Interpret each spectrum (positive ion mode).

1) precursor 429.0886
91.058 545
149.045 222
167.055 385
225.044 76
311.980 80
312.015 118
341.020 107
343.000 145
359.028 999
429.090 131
Reads as siloxane background ion. tR 821 s.

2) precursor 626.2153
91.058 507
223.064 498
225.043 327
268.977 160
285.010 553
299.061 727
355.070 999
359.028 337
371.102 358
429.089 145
Reads as siloxane background ion. tR 861 s.

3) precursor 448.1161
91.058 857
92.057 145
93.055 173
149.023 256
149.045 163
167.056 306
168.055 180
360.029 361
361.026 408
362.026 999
Reads as metal adduct ion. tR 909 s.

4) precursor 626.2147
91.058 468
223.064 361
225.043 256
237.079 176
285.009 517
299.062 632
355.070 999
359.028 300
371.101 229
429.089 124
Reads as siloxane background ion. tR 911 s.

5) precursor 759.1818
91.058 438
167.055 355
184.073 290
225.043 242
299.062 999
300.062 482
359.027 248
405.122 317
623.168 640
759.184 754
Reads as siloxane background ion. tR 920 s.

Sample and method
Instrument: Q Exactive
Preparation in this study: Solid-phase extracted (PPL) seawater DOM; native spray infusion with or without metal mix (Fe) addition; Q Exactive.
Method: native electrospray, Q Exactive
Run type: standard
Study: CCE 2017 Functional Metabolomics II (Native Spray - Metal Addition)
